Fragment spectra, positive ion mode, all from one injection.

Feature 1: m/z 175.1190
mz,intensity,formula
70.065,999,C4H8N+
116.071,752,C5H10NO2+ (CH5N3 lost)
175.119,690,C6H15N4O2+ precursor
60.056,593,
87.044,560,C4H7O2+ (C2H8N4 lost)
128.107,340,
86.060,274,C4H8NO+ (C2H7N3O lost)
71.061,247,C3H7N2+
130.097,231,C5H12N3O+ (CH3NO lost)
156.102,210,
158.081,199,
112.076,186,
57.045,176,C2H5N2+
84.960,172,
158.093,171,C6H12N3O2+ (NH3 lost)
72.081,154,C4H10N+
104.071,154,C4H10NO2+ (C2H5N3 lost)
56.965,144,
-> [M+H]+ of C6H14N4O2, probably Arginine, NC(N)=NCCCC(N)C(=O)O. Observed at 0.3 min.
Possible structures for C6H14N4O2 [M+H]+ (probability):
  Arginine, NC(N)=NCCCC(N)C(=O)O: 0.80
  something else: 0.20

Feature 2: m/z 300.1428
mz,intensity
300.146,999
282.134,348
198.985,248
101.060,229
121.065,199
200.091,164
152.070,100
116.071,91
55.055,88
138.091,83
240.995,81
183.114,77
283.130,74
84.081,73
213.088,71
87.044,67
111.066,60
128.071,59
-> Fragments with one fitting formula: 152.070 C8H10NO2+, 138.091 C8H12NO+, 128.071 C6H10NO2+, 121.065 C8H9O+, 116.071 C5H10NO2+, 101.060 C5H9O2+, 87.044 C4H7O2+, 84.081 C5H10N+, 55.055 C4H7+. Possible markers: 84.081 (lysine or pipecolate immonium). No formula scored well. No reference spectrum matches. Observed at 0.4 min.

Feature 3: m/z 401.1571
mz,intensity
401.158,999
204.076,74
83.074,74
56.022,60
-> Tentative composition C20H26NaO7+. This scan alone may not settle the call. Observed at 3.0 min.

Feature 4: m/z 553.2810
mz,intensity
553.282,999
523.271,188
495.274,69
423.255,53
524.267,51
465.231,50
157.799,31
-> Mass differences fit CH2O to 523.271. Formula candidates: C33H37N4O4+ (score 0.14, explains 89%). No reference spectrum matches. Observed at 6.7 min.

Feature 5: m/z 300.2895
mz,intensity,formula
62.060,999,C2H8NO+
300.290,128,C18H38NO2+ precursor
283.263,118,C18H35O2+ (NH3 lost)
57.070,65,C4H9+
243.037,55,
-> Likely Palmitoylethanolamide, CCCCCCCCCCCCCCCC(=O)NCCO or a close isomer (C18H37NO2, [M+H]+). Observed at 7.2 min.
Possible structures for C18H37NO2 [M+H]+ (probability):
  Palmitoylethanolamide, CCCCCCCCCCCCCCCC(=O)NCCO: 0.21
  something else: 0.79

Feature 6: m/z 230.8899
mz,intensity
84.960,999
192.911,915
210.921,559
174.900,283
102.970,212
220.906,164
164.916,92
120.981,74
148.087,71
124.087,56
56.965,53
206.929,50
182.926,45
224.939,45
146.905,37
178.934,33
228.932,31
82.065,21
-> Likely inorganic or metal-containing ion. Observed at 12.0 min.

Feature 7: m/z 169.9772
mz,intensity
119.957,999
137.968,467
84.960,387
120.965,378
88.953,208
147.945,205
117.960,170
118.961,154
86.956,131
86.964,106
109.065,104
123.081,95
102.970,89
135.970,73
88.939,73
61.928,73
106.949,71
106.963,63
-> Likely inorganic or metal-containing ion. Observed at 12.0 min.

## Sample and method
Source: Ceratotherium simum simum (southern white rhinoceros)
MS platform: Q Exactive
Preparation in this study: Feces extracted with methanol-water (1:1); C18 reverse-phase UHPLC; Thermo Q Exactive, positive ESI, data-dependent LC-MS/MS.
Latitude and longitude as deposited: 32.88 N, 117.23 W
Sex: female
Extract: methanol-water (1:1)
Setting: zoo
Health: healthy
Method: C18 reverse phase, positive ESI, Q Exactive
Material: feces
Data set: SD Zoo - Rhino fecal samples 2019
Keywords: Rhino, fecal
